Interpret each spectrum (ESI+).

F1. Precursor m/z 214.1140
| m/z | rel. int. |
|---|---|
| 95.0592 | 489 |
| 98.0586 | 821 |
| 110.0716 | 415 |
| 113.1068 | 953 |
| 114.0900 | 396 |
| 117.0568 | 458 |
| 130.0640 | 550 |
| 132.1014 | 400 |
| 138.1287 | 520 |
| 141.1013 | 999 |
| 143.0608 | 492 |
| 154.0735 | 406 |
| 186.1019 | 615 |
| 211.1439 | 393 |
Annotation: Low-mass fragments fit 138.1287 C9H16N+, 113.1068 C6H13N2+. Retention 1.8 min.

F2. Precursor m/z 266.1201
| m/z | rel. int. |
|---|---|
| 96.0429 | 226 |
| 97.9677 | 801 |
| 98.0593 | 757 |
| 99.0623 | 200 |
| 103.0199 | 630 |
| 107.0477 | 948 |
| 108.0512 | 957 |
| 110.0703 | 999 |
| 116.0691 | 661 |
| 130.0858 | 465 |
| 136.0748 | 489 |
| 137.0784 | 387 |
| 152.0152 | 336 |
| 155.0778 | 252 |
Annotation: Neutral losses: C5H7NO3 to 137.0784. Low-mass fragments fit 116.0691 C5H10NO2+. Retention 2.2 min.

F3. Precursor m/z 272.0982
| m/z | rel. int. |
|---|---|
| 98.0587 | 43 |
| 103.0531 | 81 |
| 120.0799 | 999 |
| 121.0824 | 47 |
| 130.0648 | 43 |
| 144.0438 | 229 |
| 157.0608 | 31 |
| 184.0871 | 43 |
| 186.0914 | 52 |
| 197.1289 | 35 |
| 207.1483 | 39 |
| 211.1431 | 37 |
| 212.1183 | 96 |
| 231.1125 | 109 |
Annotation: Not annotated. Retention 2.2 min.

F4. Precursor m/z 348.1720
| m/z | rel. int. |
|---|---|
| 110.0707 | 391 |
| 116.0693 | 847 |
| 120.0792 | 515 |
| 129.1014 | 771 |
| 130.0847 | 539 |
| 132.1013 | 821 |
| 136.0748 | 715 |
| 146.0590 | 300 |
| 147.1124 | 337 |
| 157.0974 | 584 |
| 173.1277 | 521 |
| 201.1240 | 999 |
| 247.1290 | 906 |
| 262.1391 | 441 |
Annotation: Tentative formulas, best first: C18H26N3O2S+ (100% of fragment height). Low-mass fragments fit 116.0693 C5H10NO2+. Retention 2.3 min.

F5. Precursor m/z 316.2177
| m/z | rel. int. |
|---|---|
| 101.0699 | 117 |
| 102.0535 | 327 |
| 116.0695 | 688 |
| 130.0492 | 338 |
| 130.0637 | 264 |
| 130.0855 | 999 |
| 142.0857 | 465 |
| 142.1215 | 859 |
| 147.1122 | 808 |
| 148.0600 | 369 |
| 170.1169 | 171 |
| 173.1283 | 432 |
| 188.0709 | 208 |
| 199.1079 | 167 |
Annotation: Ion formula probably C15H30N3O4+. Retention 3.2 min.
Fragment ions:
101.0699 C4H9N2O+
102.0535 C4H8NO2+
116.0695 C5H10NO2+
130.0492 C5H8NO3+
130.0637 C9H8N+
130.0855 C6H12NO2+
142.0857 C7H12NO2+
142.1215 C8H16NO+
147.1122 C6H15N2O2+
148.0600 C5H10NO4+
170.1169 C9H16NO2+
173.1283 C8H17N2O2+
199.1079 C9H15N2O3+

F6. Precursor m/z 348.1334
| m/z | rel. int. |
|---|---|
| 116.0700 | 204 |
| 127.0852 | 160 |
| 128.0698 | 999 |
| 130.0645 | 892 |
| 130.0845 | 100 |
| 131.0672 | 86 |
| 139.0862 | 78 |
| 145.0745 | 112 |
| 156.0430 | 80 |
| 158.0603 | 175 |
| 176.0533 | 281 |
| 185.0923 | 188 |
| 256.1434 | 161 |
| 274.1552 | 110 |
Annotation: Tentative formulas, best first: C17H22N3O3S+ (100% of fragment height). Low-mass fragments fit 116.0700 C5H10NO2+. Retention 4.3 min.

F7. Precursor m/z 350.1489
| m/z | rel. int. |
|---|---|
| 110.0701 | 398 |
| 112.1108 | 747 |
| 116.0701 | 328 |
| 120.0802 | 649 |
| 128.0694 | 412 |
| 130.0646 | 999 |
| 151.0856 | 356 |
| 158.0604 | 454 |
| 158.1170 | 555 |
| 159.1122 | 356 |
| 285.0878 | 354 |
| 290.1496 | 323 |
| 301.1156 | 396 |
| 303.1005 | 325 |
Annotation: Low-mass fragments fit 116.0701 C5H10NO2+, 112.1108 C7H14N+. Retention 4.4 min.

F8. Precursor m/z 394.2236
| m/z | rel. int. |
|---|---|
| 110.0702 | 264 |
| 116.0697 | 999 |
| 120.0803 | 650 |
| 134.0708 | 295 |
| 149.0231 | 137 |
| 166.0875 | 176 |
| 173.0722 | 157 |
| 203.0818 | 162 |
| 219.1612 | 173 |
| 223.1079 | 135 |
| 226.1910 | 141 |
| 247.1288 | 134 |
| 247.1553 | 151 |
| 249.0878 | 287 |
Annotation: Low-mass fragments fit 116.0697 C5H10NO2+. Retention 4.5 min.

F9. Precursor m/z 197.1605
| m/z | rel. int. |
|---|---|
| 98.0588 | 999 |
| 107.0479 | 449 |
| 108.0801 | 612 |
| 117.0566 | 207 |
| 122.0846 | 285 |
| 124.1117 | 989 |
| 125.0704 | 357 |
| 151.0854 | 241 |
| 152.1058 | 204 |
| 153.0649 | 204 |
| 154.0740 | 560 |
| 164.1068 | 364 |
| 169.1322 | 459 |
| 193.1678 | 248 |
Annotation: No annotation. Retention 4.5 min.

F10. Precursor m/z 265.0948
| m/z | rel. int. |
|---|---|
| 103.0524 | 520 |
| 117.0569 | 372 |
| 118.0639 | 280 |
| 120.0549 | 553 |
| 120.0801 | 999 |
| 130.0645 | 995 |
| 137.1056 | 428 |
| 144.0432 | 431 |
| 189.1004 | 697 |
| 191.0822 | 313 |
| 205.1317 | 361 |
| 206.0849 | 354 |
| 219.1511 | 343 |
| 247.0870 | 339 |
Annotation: Tentative formulas, best first: C16H13N2O2+ (79% of fragment height). If right, neutral C16H12N2O2, [M+H]+. If C16H13N2O2+: main product ions: 247.0870 C16H11N2O+, 144.0432 C9H6NO+, 130.0645 C9H8N+, 118.0639 C8H8N+, 103.0524 C8H7+. Retention 5.1 min.

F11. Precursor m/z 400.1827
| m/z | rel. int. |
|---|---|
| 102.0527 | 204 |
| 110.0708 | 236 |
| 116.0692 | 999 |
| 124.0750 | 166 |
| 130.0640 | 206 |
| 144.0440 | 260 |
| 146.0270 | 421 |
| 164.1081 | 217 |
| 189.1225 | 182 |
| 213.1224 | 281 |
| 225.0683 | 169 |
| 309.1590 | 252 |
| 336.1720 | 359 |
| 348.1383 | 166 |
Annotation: Low-mass fragments fit 116.0692 C5H10NO2+, 102.0527 C4H8NO2+. Retention 5.5 min.

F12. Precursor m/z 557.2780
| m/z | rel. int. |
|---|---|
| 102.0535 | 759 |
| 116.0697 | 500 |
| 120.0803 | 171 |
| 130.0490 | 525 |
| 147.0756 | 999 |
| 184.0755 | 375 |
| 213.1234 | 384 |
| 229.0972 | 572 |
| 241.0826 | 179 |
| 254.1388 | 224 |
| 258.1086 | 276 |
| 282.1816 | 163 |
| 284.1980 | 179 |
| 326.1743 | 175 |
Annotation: Low-mass fragments fit 116.0697 C5H10NO2+, 102.0535 C4H8NO2+. Retention 5.5 min.

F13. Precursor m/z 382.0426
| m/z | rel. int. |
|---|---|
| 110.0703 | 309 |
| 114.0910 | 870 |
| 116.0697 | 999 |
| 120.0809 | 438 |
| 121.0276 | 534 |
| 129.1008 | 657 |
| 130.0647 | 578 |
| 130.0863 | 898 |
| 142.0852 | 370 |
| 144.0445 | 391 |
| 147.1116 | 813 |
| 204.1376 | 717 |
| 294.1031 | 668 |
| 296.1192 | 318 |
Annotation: Low-mass fragments fit 116.0697 C5H10NO2+. Retention 5.6 min.

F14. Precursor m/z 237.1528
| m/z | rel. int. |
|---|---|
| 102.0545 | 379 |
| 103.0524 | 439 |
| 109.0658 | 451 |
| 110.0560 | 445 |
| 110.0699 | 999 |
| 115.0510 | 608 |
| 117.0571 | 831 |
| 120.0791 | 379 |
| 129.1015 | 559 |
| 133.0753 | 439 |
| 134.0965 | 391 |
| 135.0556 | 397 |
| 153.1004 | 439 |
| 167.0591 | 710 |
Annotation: Low-mass fragments fit 102.0545 C4H8NO2+. Retention 5.7 min.

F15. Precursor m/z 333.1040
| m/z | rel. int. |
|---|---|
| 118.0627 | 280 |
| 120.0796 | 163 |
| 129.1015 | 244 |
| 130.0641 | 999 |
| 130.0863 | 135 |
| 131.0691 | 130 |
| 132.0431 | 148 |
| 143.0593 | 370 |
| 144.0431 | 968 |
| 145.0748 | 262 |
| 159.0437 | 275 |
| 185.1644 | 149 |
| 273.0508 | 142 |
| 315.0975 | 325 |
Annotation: Tentative formulas, best first: C16H17N2O6+ (92% of fragment height). Retention 6.1 min.

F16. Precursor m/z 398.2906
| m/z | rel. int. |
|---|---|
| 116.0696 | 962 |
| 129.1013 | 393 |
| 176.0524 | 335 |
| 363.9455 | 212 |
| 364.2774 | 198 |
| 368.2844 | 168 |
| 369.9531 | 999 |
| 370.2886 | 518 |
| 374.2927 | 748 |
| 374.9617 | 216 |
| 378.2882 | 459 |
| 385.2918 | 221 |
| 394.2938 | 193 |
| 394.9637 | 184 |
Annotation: Low-mass fragments fit 116.0696 C5H10NO2+. Retention 6.4 min.

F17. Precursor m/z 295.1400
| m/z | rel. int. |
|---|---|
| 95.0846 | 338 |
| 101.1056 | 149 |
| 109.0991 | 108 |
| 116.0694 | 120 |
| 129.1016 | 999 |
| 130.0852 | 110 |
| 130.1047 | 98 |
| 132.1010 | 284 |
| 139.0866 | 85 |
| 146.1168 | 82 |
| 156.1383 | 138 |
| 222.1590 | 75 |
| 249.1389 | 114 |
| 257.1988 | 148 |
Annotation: Tentative formulas, best first: C18H19N2O2+ (83% of fragment height). Low-mass fragments fit 116.0694 C5H10NO2+, 101.1056 C5H13N2+. Retention 6.5 min.

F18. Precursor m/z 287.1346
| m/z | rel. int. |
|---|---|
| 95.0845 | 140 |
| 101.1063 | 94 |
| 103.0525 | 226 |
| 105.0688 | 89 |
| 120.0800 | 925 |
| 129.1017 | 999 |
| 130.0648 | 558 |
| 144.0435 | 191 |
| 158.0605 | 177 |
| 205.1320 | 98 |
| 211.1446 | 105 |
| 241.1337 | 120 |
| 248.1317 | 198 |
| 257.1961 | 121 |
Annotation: Low-mass fragments fit 101.1063 C5H13N2+. Retention 7.0 min.

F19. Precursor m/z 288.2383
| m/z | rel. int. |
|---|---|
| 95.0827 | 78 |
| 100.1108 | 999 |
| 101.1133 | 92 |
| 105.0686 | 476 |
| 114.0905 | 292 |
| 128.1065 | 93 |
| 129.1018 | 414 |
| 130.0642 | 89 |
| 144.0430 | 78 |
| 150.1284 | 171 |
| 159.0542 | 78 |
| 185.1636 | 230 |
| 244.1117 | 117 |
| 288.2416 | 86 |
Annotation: Low-mass fragments fit 150.1284 C10H16N+, 100.1108 C6H14N+. Retention 7.7 min.

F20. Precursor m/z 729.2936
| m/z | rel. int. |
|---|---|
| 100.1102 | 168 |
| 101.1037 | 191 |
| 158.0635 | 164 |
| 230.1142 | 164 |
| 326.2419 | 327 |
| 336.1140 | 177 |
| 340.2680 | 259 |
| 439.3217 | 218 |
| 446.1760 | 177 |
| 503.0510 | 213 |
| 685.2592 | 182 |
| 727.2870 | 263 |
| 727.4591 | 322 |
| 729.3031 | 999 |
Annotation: Likely formula C39H42N6O7 ([M+Na]+, ion C39H42N6NaO7+). This ion alone may not settle the call. Retention 7.9 min.
Fragment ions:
100.1102 C6H14N+
685.2592 C38H38N4NaO7+ (loss of CH4N2)
729.3031 C39H42N6NaO7+ (precursor)

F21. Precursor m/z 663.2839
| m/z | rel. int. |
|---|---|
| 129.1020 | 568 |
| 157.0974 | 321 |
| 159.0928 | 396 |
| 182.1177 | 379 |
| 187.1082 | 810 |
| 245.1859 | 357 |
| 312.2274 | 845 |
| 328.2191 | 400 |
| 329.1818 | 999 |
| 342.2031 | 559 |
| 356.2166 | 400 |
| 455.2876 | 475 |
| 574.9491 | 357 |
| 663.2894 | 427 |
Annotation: Likely formula C35H40N6O6 ([M+Na]+, ion C35H40N6NaO6+). This ion alone may not settle the call. Retention 8.2 min.
Fragment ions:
182.1177 C10H16NO2+
663.2894 C35H40N6NaO6+ (precursor)

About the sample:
Organism or sample type: Photorhabdus or Xenorhabdus
Acquired on: impact
Study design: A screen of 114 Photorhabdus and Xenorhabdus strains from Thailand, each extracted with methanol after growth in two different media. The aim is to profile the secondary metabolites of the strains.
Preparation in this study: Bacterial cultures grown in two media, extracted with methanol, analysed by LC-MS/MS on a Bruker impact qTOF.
Method: Bruker impact qTOF LC-MS/MS
Material: bacterial culture extract
Extract: methanol
Project: PhotoXeno Thai screen
